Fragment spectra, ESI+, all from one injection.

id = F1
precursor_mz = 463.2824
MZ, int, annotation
81.071, 7, C6H9+
95.085, 7, C7H11+
98.983, 8, 
109.102, 6, C8H13+
127.015, 12, 
155.009, 9, 
183.042, 9, C5H12O5P+
201.052, 7, C5H14O6P+
337.273, 100, C21H37O3+
338.276, 23, 
-> Tentatively CCCCCC=CCC=CCCCCCCCC(=O)OCC(O)COP(=O)(O)OCC or a related isomer (C23H43O7P, [M+H]+). Elutes at 450 s.
Structure candidates for C23H43O7P [M+H]+, most likely first: CCCCCC=CCC=CCCCCCCCC(=O)OCC(O)COP(=O)(O)OCC (0.41); CCCCCC=CCC=CCCCCCCCC(=O)OC(CO)COP(=O)(O)OCC (in silico) (0.05); none of these (0.54)

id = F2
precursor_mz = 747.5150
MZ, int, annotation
148.997, 11, 
263.237, 10, C18H31O+
313.276, 12, 
337.271, 11, 
575.504, 100, C37H67O4+
576.507, 46, 
577.512, 8, 
603.535, 68, C39H71O4+
604.541, 35, 
745.476, 49, 
-> C40H76O10P+; most likely C40H75O10P as [M+H]+. No structure assigned. A better scan would help confirm this. Elutes at 537 s.

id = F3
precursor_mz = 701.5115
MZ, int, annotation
123.116, 4, 
183.043, 9, C5H12O5P+
239.236, 6, C16H31O+
263.233, 6, 
313.274, 8, C19H37O3+
337.274, 3, 
573.491, 3, 
575.504, 100, C37H67O4+
576.506, 44, 
577.510, 11, 
-> Tentatively 1-palmitoyl-2-linoleoyl-glycero-3-phosphoethanol, CCCCCC=CCC=CCCCCCCCC(=O)OC(COC(=O)CCCCCCCCCCCCCCC)COP(=O)(O)OCC or a related isomer (C39H73O8P, [M+H]+). Elutes at 493 s.
Structure candidates for C39H73O8P [M+H]+, most likely first: 1-palmitoyl-2-linoleoyl-glycero-3-phosphoethanol, CCCCCC=CCC=CCCCCCCCC(=O)OC(COC(=O)CCCCCCCCCCCCCCC)COP(=O)(O)OCC (0.56); CCCCCC=CCC=CCCCCCCCC(=O)OCC(COP(=O)(O)OCC)OC(=O)CCCCCCCCCCCCCCC (0.13); CCCCCC=CCC=CCCCCCCCC(=O)OC(COC(=O)C(C)CCCCCCCCCCCCC)COP(=O)(O)OCC (0.03); none of these (0.28)

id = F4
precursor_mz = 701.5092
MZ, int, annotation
109.102, 7, 
183.042, 6, C5H12O5P+
239.239, 6, 
263.236, 7, 
313.273, 10, C19H37O3+
573.480, 10, 
575.504, 100, C37H67O4+
576.505, 39, 
577.519, 11, C37H69O4+
600.503, 5, 
-> Tentatively 1-palmitoyl-2-linoleoyl-glycero-3-phosphoethanol, CCCCCC=CCC=CCCCCCCCC(=O)OC(COC(=O)CCCCCCCCCCCCCCC)COP(=O)(O)OCC or a related isomer (C39H73O8P, [M+H]+). Class: Glycerophospholipids. Elutes at 438 s.
Structure candidates for C39H73O8P [M+H]+, most likely first: 1-palmitoyl-2-linoleoyl-glycero-3-phosphoethanol, CCCCCC=CCC=CCCCCCCCC(=O)OC(COC(=O)CCCCCCCCCCCCCCC)COP(=O)(O)OCC (0.55); CCCCCC=CCC=CCCCCCCCC(=O)OCC(COP(=O)(O)OCC)OC(=O)CCCCCCCCCCCCCCC (0.13); CCCCCC=CCC=CCCCCCCCC(=O)OC(COC(=O)C(C)CCCCCCCCCCCCC)COP(=O)(O)OCC (0.03); none of these (0.29)

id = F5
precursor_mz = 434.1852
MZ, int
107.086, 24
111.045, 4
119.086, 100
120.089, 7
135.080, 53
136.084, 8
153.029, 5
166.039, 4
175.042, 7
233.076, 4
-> Fragments with one fitting formula: 153.029 C6H5N2O3+, 135.080 C9H11O+, 119.086 C9H11+, 107.086 C8H11+. Elutes at 380 s.

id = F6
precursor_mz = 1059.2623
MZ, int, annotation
271.061, 53, C15H11O5+
497.106, 24, C23H22NaO11+
519.113, 14, 
793.192, 37, 
794.197, 14, 
997.259, 100, C45H50NaO24+ (loss of CH2O3)
998.258, 52, C43H50O27+•
1041.255, 58, 
1042.250, 36, 
1059.262, 71, C46H52NaO27+ (precursor)
-> Tentative composition C46H52NaO27+. This ion alone may not settle the call. Elutes at 243 s.

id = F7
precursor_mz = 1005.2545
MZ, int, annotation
271.060, 100, C15H11O5+
272.064, 16, 
273.066, 2, 
475.123, 2, 
519.113, 62, C24H23O13+
520.116, 17, 
521.119, 4, 
757.198, 15, C36H37O18+
758.200, 6, 
1005.249, 31, C45H49O26+ (precursor)
-> Tentative composition C45H49O26+. Elutes at 224 s.

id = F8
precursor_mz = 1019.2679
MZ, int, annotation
271.060, 100, C15H11O5+
272.063, 16, 
273.065, 2, 
475.123, 2, 
519.113, 65, C24H23O13+
520.117, 17, 
521.119, 3, 
771.213, 14, C37H39O18+
772.216, 6, 
1019.266, 31, C46H51O26+ (precursor)
-> Composition C46H51O26+; not identified further. Class: Flavonoids. Elutes at 232 s.
Structure candidates for C46H50O26 [M+H]+, most likely first: COc1cc(C=CC(=O)OCC2OC(Oc3cc4c(OC5OC(COC(=O)CC(=O)O)C(O)C(O)C5O)cc(=O)cc-4oc3-c3ccc(O)cc3)C(OC3OC(CO)C(O)C(O)C3O)C(O)C2O)ccc1O (0.30); COc1cc(C=CC(=O)OCC2OC(OC3C(Oc4cc5c(OC6OC(COC(=O)CC(=O)O)C(O)C(O)C6O)cc(=O)cc-5oc4-c4ccc(O)cc4)OC(CO)C(O)C3O)C(O)C(O)C2O)ccc1O (0.20); none of these (0.50)

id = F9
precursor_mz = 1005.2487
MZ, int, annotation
271.060, 100, C15H11O5+
272.063, 15, 
273.066, 2, 
519.113, 66, C24H23O13+
520.117, 18, 
521.117, 3, 
757.199, 14, C36H37O18+
758.202, 5, 
759.202, 2, 
1005.250, 30, C45H49O26+ (precursor)
-> Tentative composition C45H49O26+. Elutes at 224 s.

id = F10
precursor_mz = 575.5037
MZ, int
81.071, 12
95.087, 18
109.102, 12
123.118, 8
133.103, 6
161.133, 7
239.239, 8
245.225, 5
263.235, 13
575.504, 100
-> Tentative composition C37H67O4+. The call may need more than this one scan. Elutes at 547 s.

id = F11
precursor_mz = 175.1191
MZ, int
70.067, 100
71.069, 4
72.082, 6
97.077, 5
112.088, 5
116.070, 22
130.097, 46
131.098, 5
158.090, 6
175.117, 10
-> [M+H]+ of C6H14N4O2, probably Arginine, NC(N)=NCCCC(N)C(=O)O. Elutes at 16 s.

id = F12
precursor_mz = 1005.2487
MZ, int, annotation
271.060, 100, C15H11O5+
272.063, 17, 
273.065, 2, 
475.124, 2, 
519.113, 64, C24H23O13+
520.116, 18, 
521.119, 4, 
757.196, 13, C36H37O18+
758.203, 7, 
1005.249, 25, C45H49O26+ (precursor)
-> Tentative composition C45H49O26+. Elutes at 222 s.

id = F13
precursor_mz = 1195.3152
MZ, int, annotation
177.055, 2, 
271.060, 100, C15H11O5+
272.064, 15, 
475.126, 2, 
519.114, 65, C24H23O13+
520.117, 18, 
521.118, 4, 
947.262, 9, C47H47O21+
948.262, 5, 
1195.318, 20, C56H59O29+ (precursor)
-> Composition C56H59O29+; not identified further. Elutes at 258 s.
Structure candidates for C56H58O29 [M+H]+, most likely first: COc1cc(C=CC(=O)OCC2OC(OC3C(Oc4cc5c(OC6OC(COC(=O)CC(=O)O)C(O)C(O)C6O)cc(=O)cc-5oc4-c4ccc(O)cc4)OC(COC(=O)C=Cc4ccc(O)c(OC)c4)C(O)C3O)C(O)C(O)C2O)ccc1O (0.28); COc1cc(C=CC(=O)OCC2OC(Oc3cc4c(OC5OC(COC(=O)CC(=O)O)C(O)C(O)C5O)cc(=O)cc-4oc3-c3ccc(O)cc3)C(OC3OCC(O)C(O)C3OC(=O)C=Cc3cc(OC)c(O)c(OC)c3)C(O)C2O)ccc1O (0.23); none of these (0.49)

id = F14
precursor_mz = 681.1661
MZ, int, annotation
147.040, 4, 
177.053, 4, 
237.028, 3, 
271.060, 100, C15H11O5+
272.063, 17, 
337.105, 3, 
365.146, 6, C15H25O10+
519.115, 12, C24H23O13+
520.118, 4, 
622.029, 10, 
-> Tentatively Pelargonidin 3-(6''-malonylglucoside)-5-glucoside, O=C(O)CC(=O)OCC1OC(Oc2cc3c(OC4OC(CO)C(O)C(O)C4O)cc(O)cc3[o+]c2-c2ccc(O)cc2)C(O)C(O)C1O or a related isomer (C30H33O18, [M]+). Elutes at 239 s.

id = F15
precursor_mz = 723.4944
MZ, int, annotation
148.997, 100, C2H7NaO4P+
467.254, 9, C23H41NaO6P+
575.504, 29, C37H67O4+
576.509, 15, 
597.488, 78, 
598.489, 27, 
599.502, 38, C37H68NaO4+
600.510, 12, 
601.518, 11, C37H70NaO4+
723.494, 92, C39H73NaO8P+ (precursor)
-> Tentatively CCCCCC=CCC=CCCCCCCCC(=O)OCC(COP(=O)(O)OCC)OC(=O)CCCCCCCCCCCCCCC or a related isomer (C39H73O8P, [M+Na]+). Elutes at 548 s.
Structure candidates for C39H73O8P [M+Na]+, most likely first: 1-palmitoyl-2-linoleoyl-glycero-3-phosphoethanol, CCCCCC=CCC=CCCCCCCCC(=O)OC(COC(=O)CCCCCCCCCCCCCCC)COP(=O)(O)OCC (0.30); CCCCCC=CCC=CCCCCCCCC(=O)OCC(COP(=O)(O)OCC)OC(=O)CCCCCCCCCCCCCCC (0.20); CCCCCC=CCC=CCCCCCCCC(=O)OC(COC(=O)C(C)CCCCCCCCCCCCC)COP(=O)(O)OCC (0.04); none of these (0.46)

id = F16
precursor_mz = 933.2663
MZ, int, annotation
177.055, 1, 
271.060, 100, C15H11O5+
272.063, 15, 
273.066, 2, 
433.112, 17, C21H21O10+
434.117, 3, 
771.213, 14, C37H39O18+
772.218, 7, 
773.223, 2, 
933.266, 9, C43H49O23+ (precursor)
-> C43H49O23+; most likely C43H49O23 as [M]+. No structure assigned. Elutes at 229 s.
Structure candidates, most likely first: COc1cc(C=CC(O)=[O+]CC2OC(OC3=Cc4c(cc(O)cc4OC4OC(CO)C(O)C(O)C4O)OC3=C3C=CC(=O)C=C3)C(OC3OC(CO)C(O)C(O)C3O)C(O)C2O)ccc1O as [M]+ (0.07); COc1cc(C=CC(=O)OCC2OC(OC3C(Oc4cc5c(OC6OC(CO)C(O)C(O)C6O)cc(=O)cc-5oc4-c4ccc(O)cc4)OC(CO)C(O)C3O)C(O)C(O)C2O)ccc1O as [M+H]+ (0.04); none of these (0.89)

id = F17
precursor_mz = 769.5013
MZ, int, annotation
184.076, 8, 
195.003, 100, C3H9NaO6P+
575.503, 23, 
576.510, 9, 
577.500, 4, 
597.494, 8, 
598.487, 6, 
769.499, 28, C40H75NaO10P+ (precursor)
-> Tentative composition C40H75NaO10P+. Elutes at 544 s.

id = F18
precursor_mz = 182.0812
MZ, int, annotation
91.055, 100, C7H7+ benzyl/tropylium
95.049, 51, C6H7O+ (*c1ccc(O)cc1)
98.984, 30, 
105.044, 11, 
107.050, 21, C7H7O+ hydroxybenzyl
119.049, 69, C8H7O+ (loss of CH5NO2)
123.044, 53, C7H7O2+ (loss of C2H5NO)
125.000, 26, 
136.076, 74, C8H10NO+ tyrosine immonium
147.044, 12, C9H7O2+ (loss of H2O + NH3)
-> [M+H]+ of C9H11NO3, probably Tyrosine, NC(Cc1ccc(O)cc1)C(=O)O. Elutes at 22 s.
Structure candidates for C9H11NO3 [M+H]+, most likely first: Tyrosine, NC(Cc1ccc(O)cc1)C(=O)O (0.88); none of these (0.12)

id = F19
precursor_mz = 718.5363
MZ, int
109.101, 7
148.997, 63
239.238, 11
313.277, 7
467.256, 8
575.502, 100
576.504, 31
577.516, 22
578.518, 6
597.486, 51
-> Composition C39H77NO8P+; not identified further. Elutes at 555 s.

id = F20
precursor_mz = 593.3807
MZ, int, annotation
109.101, 29, C8H13+
155.107, 12, C9H15O2+
173.117, 11, C9H17O3+
183.041, 14, 
229.144, 6, C12H21O4+
239.236, 8, 
313.273, 20, 
467.374, 100, C28H51O5+
468.375, 42, 
469.378, 6, 
-> C30H58O9P+; most likely C30H57O9P as [M+H]+. No structure assigned. Elutes at 557 s.
Structure candidates for C30H57O9P [M+H]+, most likely first: CCCCCCCCCCCCCCCC(=O)OCC(COP(=O)(O)OCC)OC(=O)CCCCCCCC=O (in silico) (0.20); none of these (0.80)

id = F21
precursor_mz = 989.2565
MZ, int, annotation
271.060, 100, C15H11O5+
272.064, 16, 
273.065, 2, 
519.113, 63, C24H23O13+
520.117, 17, 
521.120, 3, 
741.203, 14, C36H37O17+
742.206, 6, 
743.211, 2, 
989.255, 29, C45H49O25+ (precursor)
-> Composition C45H49O25+; not identified further. Elutes at 231 s.
Structure candidates, most likely first: O=C(O)CC(=O)OCC1OC(Oc2cc(=O)cc3oc(-c4ccc(O)cc4)c(OC4OC(COC(=O)C=Cc5ccc(O)cc5)C(O)C(O)C4OC4OC(CO)C(O)C(O)C4O)cc2-3)C(O)C(O)C1O as [M+H]+ (0.29); COc1cc(C=CC(=O)OCC2OC(Oc3cc4c(OC5OC(COC(=O)CC(=O)O)C(O)C(O)C5O)cc(=O)cc-4oc3-c3ccc(O)cc3)C(OC3OCC(O)C(O)C3O)C(O)C2O)ccc1O as [M+H]+ (0.05); O=C(O)CC(=O)OCC1OC(Oc2cc(O)cc3[o+]c(-c4ccc(O)cc4)c(OC4OC(CO)C(O)C(O)C4OC4OC(COC(=O)C=Cc5ccc(O)cc5)C(O)C(O)C4O)cc23)C(O)C(O)C1O as [M]+ (in silico) (0.04); none of these (0.62)

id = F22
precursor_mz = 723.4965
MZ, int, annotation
148.998, 100, C2H7NaO4P+
167.008, 14, C2H9NaO5P+
467.252, 13, C23H41NaO6P+
575.504, 33, 
576.505, 13, 
597.488, 58, 
598.490, 27, 
599.502, 33, C37H68NaO4+
600.509, 13, 
723.495, 80, C39H73NaO8P+ (precursor)
-> Tentatively CCCCCC=CCC=CCCCCCCCC(=O)OCC(COP(=O)(O)OCC)OC(=O)CCCCCCCCCCCCCCC or a related isomer (C39H73O8P, [M+Na]+). Elutes at 517 s.
Structure candidates for C39H73O8P [M+Na]+, most likely first: 1-palmitoyl-2-linoleoyl-glycero-3-phosphoethanol, CCCCCC=CCC=CCCCCCCCC(=O)OC(COC(=O)CCCCCCCCCCCCCCC)COP(=O)(O)OCC (0.30); CCCCCC=CCC=CCCCCCCCC(=O)OCC(COP(=O)(O)OCC)OC(=O)CCCCCCCCCCCCCCC (0.20); CCCCCC=CCC=CCCCCCCCC(=O)OC(COC(=O)C(C)CCCCCCCCCCCCC)COP(=O)(O)OCC (0.04); none of these (0.46)

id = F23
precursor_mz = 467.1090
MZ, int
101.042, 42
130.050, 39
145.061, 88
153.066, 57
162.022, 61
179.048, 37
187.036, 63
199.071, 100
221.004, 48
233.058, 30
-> Fragments with one fitting formula: 153.066 C7H9N2O2+, 145.061 C5H9N2O3+, 130.050 C5H8NO3+. Elutes at 236 s.

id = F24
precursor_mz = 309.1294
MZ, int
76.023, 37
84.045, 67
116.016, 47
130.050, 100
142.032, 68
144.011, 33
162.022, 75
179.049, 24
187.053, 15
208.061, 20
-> Composition C11H21N2O8+; not identified further. A better scan would help confirm this. Elutes at 19 s.

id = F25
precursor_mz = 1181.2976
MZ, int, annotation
271.060, 100, C15H11O5+
272.063, 14, 
273.068, 2, 
519.113, 52, C24H23O13+
520.117, 11, 
521.114, 2, 
933.250, 11, C39H49O26+
934.248, 6, 
935.252, 2, 
1181.298, 17, C55H57O29+ (precursor)
-> C55H57O29+; most likely C55H57O29 as [M]+. No structure assigned. Elutes at 246 s.
Structure candidates, most likely first: COc1cc(C=CC(=O)OCC2OC(Oc3cc4c(OC5OC(COC(=O)CC(=O)O)C(O)C(O)C5O)cc(O)cc4[o+]c3-c3ccc(O)cc3)C(OC3OC(COC(=O)C=Cc4ccc(O)c(O)c4)C(O)C(O)C3O)C(O)C2O)ccc1O as [M]+ (0.30); COc1cc(C=CC(=O)OC2C(OC3C(Oc4cc5c(OC6OC(COC(=O)CC(=O)O)C(O)C(O)C6O)cc(=O)cc-5oc4-c4ccc(O)cc4)OC(COC(=O)C=Cc4ccc(O)c(O)c4)C(O)C3O)OCC(O)C2O)cc(OC)c1O as [M+H]+ (0.13); COc1cc(C=CC(=O)OCC2OC(OC3C(Oc4cc5c(OC6OC(COC(=O)CC(=O)O)C(O)C(O)C6O)cc(O)cc5[o+]c4-c4ccc(O)cc4)OC(COC(=O)C=Cc4ccc(O)c(O)c4)C(O)C3O)C(O)C(O)C2O)ccc1O as [M]+ (in silico) (0.04); none of these (0.53)

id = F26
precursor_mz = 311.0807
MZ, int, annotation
92.050, 15, C6H6N+ (*c1ccc(N)cc1)
108.045, 29, C6H6NO+
154.061, 9, C6H8N3O2+ (*Nc1cc(OC)nc(OC)n1)
155.069, 7, 
156.011, 35, C6H6NO2S+ (*S(=O)(=O)c1ccc(N)cc1)
156.077, 100, C6H10N3O2+ (*Nc1cc(OC)nc(OC)n1)
157.080, 8, 
218.023, 9, C6H8N3O4S+ (*S(=O)(=O)Nc1cc(OC)nc(OC)n1)
245.103, 10, C12H13N4O2+ (loss of H2O2S)
311.080, 23, C12H15N4O4S+ (precursor)
-> [M+H]+ of C12H14N4O4S, probably Sulfadimethoxine, COc1cc(NS(=O)(=O)c2ccc(N)cc2)nc(OC)n1. Elutes at 262 s.
Structure candidates for C12H14N4O4S [M+H]+, most likely first: Sulfadimethoxine, COc1cc(NS(=O)(=O)c2ccc(N)cc2)nc(OC)n1 (0.79); sulphamoprine, COc1cc(OC)nc(NS(=O)(=O)c2ccc(N)cc2)n1 (0.09); Sulfadoxine, COc1ncnc(NS(=O)(=O)c2ccc(N)cc2)c1OC (0.05); none of these (0.07)

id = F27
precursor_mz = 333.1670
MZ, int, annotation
132.044, 13, C8H6NO+
149.061, 27, C9H9O2+
151.061, 10, C6H7N4O+
160.075, 40, C10H10NO+
164.071, 12, C9H10NO2+
245.093, 26, C13H13N2O3+ (loss of C2H8N4)
259.119, 76, C13H15N4O2+ (loss of C2H6N2O)
284.114, 14, C14H14N5O2+ (loss of CH7NO)
291.143, 100, 
302.125, 43, C14H16N5O3+ (loss of CH5N)
-> Tentative composition C15H21N6O3+. Elutes at 218 s.

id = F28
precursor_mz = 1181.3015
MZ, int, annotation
271.060, 100, C15H11O5+
272.064, 14, 
273.065, 2, 
475.126, 2, 
519.114, 59, C24H23O13+
520.117, 14, 
521.118, 3, 
933.244, 10, C46H45O21+
934.252, 5, 
1181.298, 20, C55H57O29+ (precursor)
-> C55H57O29+; most likely C55H57O29 as [M]+. No structure assigned. Elutes at 244 s.
Structure candidates, most likely first: COc1cc(C=CC(=O)OCC2OC(Oc3cc4c(OC5OC(COC(=O)CC(=O)O)C(O)C(O)C5O)cc(O)cc4[o+]c3-c3ccc(O)cc3)C(OC3OC(COC(=O)C=Cc4ccc(O)c(O)c4)C(O)C(O)C3O)C(O)C2O)ccc1O as [M]+ (0.30); COc1cc(C=CC(=O)OC2C(OC3C(Oc4cc5c(OC6OC(COC(=O)CC(=O)O)C(O)C(O)C6O)cc(=O)cc-5oc4-c4ccc(O)cc4)OC(COC(=O)C=Cc4ccc(O)c(O)c4)C(O)C3O)OCC(O)C2O)cc(OC)c1O as [M+H]+ (0.13); COc1cc(C=CC(=O)OCC2OC(OC3C(Oc4cc5c(OC6OC(COC(=O)CC(=O)O)C(O)C(O)C6O)cc(O)cc5[o+]c4-c4ccc(O)cc4)OC(COC(=O)C=Cc4ccc(O)c(O)c4)C(O)C3O)C(O)C(O)C2O)ccc1O as [M]+ (in silico) (0.04); none of these (0.53)

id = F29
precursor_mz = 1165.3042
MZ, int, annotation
271.060, 100, C15H11O5+
272.064, 14, 
273.066, 2, 
475.124, 2, 
519.113, 72, C24H23O13+
520.117, 17, 
521.120, 4, 
917.250, 11, C46H45O20+
918.253, 5, 
1165.303, 26, C55H57O28+ (precursor)
-> C55H57O28+; most likely C55H57O28 as [M]+. No structure assigned. Elutes at 256 s.
Structure candidates, most likely first: COc1cc(C=CC(=O)OCC2OC(Oc3cc4c(OC5OC(COC(=O)CC(=O)O)C(O)C(O)C5O)cc(O)cc4[o+]c3-c3ccc(O)cc3)C(OC3OC(COC(=O)C=Cc4ccc(O)cc4)C(O)C(O)C3O)C(O)C2O)ccc1O as [M]+ (0.16); COc1cc(C=CC(=O)OCC2OC(Oc3cc4c(OC5OC(COC(=O)CC(=O)O)C(O)C(O)C5O)cc(=O)cc-4oc3-c3ccc(O)cc3)C(OC3OCC(O)C(O)C3OC(=O)C=Cc3ccc(O)c(OC)c3)C(O)C2O)ccc1O as [M+H]+ (0.06); none of these (0.78)

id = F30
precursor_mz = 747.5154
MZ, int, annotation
148.997, 13, 
313.272, 7, 
337.274, 8, C21H37O3+
575.504, 100, C37H67O4+
576.507, 40, 
577.518, 8, C37H69O4+
603.537, 60, C39H71O4+
604.537, 32, 
605.545, 10, 
745.475, 37, 
-> C40H76O10P+; most likely C40H75O10P as [M+H]+. No structure assigned. Class: Glycerophospholipids. A better scan would help confirm this. Elutes at 536 s.

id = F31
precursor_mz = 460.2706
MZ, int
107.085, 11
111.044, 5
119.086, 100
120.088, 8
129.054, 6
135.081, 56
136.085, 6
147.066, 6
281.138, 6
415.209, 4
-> Fragments with one fitting formula: 147.066 C6H11O4+, 135.081 C9H11O+, 129.054 C6H9O3+, 119.086 C9H11+, 107.085 C8H11+. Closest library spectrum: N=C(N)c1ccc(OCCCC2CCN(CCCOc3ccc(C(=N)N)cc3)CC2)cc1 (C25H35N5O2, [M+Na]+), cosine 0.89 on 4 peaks; too weak to name it. Elutes at 379 s.

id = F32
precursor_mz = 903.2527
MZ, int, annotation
147.044, 2, 
271.060, 100, C15H11O5+
272.063, 16, 
273.066, 3, 
433.112, 17, C21H21O10+
434.114, 3, 
741.201, 14, C36H37O17+
742.205, 7, 
743.209, 2, 
903.255, 8, C42H47O22+ (precursor)
-> C42H47O22+; most likely C42H47O22 as [M]+. No structure assigned. Elutes at 227 s.
Structure candidates, most likely first: O=C(C=Cc1ccc(O)cc1)OCC1OC(Oc2cc3c(OC4OC(CO)C(O)C(O)C4O)cc(=O)cc-3oc2-c2ccc(O)cc2)C(OC2OC(CO)C(O)C(O)C2O)C(O)C1O as [M+H]+ (0.05); O=C(C=Cc1ccc(O)cc1)OCC1OC(OC2C(Oc3cc4c(OC5OC(CO)C(O)C(O)C5O)cc(O)cc4[o+]c3-c3ccc(O)cc3)OC(CO)C(O)C2O)C(O)C(O)C1O as [M]+ (0.05); none of these (0.90)

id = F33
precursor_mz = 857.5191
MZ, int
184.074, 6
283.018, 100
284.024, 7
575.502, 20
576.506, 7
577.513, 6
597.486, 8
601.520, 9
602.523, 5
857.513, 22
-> Composition C43H79NaO13P+; not identified further. Elutes at 526 s.

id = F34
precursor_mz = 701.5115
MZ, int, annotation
95.084, 8, 
155.010, 6, C3H8O5P+
183.042, 15, C5H12O5P+
239.230, 9, 
263.235, 7, 
313.275, 10, C19H37O3+
573.490, 10, C37H65O4+
575.504, 100, C37H67O4+
576.506, 44, 
577.514, 12, 
-> Tentatively 1-palmitoyl-2-linoleoyl-glycero-3-phosphoethanol, CCCCCC=CCC=CCCCCCCCC(=O)OC(COC(=O)CCCCCCCCCCCCCCC)COP(=O)(O)OCC or a related isomer (C39H73O8P, [M+H]+). Class: Glycerophospholipids. Elutes at 448 s.
Structure candidates for C39H73O8P [M+H]+, most likely first: 1-palmitoyl-2-linoleoyl-glycero-3-phosphoethanol, CCCCCC=CCC=CCCCCCCCC(=O)OC(COC(=O)CCCCCCCCCCCCCCC)COP(=O)(O)OCC (0.55); CCCCCC=CCC=CCCCCCCCC(=O)OCC(COP(=O)(O)OCC)OC(=O)CCCCCCCCCCCCCCC (0.13); CCCCCC=CCC=CCCCCCCCC(=O)OC(COC(=O)C(C)CCCCCCCCCCCCC)COP(=O)(O)OCC (0.03); none of these (0.29)

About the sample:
Source given for the study: food metagenome
Acquired on: maXis
Material: radish with peel
Food type: Radish_raw
Method: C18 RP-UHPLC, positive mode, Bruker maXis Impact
Extract: ethanol
Setting: food
Project: GFOP - Food subset - Ion Identity Networking
Tags: GFOP, Food, FoodOmics, untargeted metabolomics
